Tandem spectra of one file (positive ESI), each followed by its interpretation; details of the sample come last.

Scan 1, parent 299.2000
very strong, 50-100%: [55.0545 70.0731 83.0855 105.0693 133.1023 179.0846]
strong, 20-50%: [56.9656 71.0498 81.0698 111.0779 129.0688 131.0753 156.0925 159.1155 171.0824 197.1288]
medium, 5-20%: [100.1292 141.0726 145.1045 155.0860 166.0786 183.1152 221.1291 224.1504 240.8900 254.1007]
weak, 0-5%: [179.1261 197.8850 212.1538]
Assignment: Likely formula C20H26O2 ([M+H]+, ion C20H27O2+). Eluted at 8.3 min.

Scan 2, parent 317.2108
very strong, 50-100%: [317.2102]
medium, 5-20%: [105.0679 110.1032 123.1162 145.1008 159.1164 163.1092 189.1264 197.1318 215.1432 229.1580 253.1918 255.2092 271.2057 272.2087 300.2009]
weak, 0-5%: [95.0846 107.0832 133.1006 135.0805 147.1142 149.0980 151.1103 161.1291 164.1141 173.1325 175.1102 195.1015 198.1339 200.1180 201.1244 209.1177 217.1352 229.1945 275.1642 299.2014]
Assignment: Likely formula C20H28O3 ([M+H]+, ion C20H29O3+). Eluted at 8.3 min.

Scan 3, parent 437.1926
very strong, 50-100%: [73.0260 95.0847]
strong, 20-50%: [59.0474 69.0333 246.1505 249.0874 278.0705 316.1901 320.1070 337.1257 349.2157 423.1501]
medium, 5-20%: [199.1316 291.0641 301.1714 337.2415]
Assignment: Tentative composition C24H30NaO6+. This scan alone may not settle the call. Eluted at 8.3 min.

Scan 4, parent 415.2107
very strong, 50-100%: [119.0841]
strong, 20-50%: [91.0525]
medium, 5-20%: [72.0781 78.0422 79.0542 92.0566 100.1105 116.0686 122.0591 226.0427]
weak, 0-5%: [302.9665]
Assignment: Composition C24H31O6+; not identified further. Eluted at 8.3 min.

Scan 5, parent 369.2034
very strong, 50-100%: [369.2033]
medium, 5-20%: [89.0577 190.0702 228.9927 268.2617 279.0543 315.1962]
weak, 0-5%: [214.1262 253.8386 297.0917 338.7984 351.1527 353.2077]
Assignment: Tentative composition C21H30NaO4+. Eluted at 8.3 min.

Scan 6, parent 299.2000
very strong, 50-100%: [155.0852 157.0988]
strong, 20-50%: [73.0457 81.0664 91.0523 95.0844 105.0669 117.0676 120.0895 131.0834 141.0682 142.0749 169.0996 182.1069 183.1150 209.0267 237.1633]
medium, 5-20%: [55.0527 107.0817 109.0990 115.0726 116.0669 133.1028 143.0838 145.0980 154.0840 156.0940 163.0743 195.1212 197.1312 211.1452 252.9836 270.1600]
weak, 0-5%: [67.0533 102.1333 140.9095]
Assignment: Composition C20H27O2+; not identified further. Some main peaks are unassigned, so the spectrum may be mixed. Eluted at 8.3 min.

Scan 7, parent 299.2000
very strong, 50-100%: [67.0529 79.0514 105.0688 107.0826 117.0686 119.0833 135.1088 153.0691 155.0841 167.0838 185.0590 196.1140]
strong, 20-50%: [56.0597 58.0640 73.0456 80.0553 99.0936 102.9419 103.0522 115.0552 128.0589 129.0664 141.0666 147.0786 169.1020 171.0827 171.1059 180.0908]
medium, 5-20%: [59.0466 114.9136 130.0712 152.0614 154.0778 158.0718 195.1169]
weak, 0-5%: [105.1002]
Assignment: Tentative composition C20H27O2+. Some main peaks are unassigned, so the spectrum may be mixed. Eluted at 8.3 min.

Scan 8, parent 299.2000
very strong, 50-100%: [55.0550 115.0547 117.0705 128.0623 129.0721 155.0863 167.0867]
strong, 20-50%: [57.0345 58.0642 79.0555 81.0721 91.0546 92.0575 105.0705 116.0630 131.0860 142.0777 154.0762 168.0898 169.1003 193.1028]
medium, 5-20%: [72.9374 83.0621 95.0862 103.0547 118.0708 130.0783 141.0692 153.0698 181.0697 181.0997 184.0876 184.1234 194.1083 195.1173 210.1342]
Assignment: Composition C20H27O2+; not identified further. This scan alone may not settle the call. Eluted at 8.3 min.

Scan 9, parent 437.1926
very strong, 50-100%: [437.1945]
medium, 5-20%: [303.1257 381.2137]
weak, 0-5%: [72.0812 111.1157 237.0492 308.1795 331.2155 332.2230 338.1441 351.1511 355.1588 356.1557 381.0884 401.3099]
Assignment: Tentative composition C24H30NaO6+. This scan alone may not settle the call. Eluted at 8.3 min.

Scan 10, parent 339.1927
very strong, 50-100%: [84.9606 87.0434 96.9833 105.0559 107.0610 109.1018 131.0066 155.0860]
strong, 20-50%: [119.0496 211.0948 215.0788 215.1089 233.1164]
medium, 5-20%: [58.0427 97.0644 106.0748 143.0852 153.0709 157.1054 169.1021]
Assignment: Tentative composition C20H28NaO3+. This scan alone may not settle the call. Eluted at 8.3 min.

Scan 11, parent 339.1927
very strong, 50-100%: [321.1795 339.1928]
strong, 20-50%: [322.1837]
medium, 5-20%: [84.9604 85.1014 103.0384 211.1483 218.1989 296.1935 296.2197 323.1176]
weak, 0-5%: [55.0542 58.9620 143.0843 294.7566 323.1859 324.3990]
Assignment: Tentative composition C20H28NaO3+. Eluted at 8.4 min.

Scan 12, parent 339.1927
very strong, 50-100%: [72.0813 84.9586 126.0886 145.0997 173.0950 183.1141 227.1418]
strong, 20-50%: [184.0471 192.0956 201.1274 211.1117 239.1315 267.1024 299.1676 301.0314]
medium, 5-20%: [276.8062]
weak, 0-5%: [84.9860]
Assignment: Tentative composition C20H28NaO3+. This scan alone may not settle the call. Some main peaks are unassigned, so the spectrum may be mixed. Eluted at 8.4 min.

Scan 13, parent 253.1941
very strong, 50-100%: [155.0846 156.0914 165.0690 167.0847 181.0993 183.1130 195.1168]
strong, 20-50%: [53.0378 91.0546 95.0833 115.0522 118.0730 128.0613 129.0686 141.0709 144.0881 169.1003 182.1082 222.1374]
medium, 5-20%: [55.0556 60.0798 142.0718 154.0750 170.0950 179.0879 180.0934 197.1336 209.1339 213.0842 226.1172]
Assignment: Tentative composition C19H25+. Some main peaks are unassigned, so the spectrum may be mixed. Eluted at 8.4 min.

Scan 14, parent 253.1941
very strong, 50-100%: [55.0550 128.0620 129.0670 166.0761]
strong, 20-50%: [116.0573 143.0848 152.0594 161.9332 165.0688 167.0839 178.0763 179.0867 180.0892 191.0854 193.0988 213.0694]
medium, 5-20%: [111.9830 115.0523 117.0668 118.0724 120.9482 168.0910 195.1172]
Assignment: Tentative composition C19H25+. This scan alone may not settle the call. Some main peaks are unassigned, so the spectrum may be mixed. Eluted at 8.4 min.

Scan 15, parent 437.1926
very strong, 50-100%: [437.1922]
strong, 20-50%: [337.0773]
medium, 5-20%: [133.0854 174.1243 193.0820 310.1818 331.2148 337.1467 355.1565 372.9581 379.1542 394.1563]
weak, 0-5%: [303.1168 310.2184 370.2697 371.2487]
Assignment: Tentative composition C24H30NaO6+. This scan alone may not settle the call. Eluted at 8.4 min.

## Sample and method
Species: Tolypocladium inflatum
MS platform: 6545 Q-TOF LC/MS
Preparation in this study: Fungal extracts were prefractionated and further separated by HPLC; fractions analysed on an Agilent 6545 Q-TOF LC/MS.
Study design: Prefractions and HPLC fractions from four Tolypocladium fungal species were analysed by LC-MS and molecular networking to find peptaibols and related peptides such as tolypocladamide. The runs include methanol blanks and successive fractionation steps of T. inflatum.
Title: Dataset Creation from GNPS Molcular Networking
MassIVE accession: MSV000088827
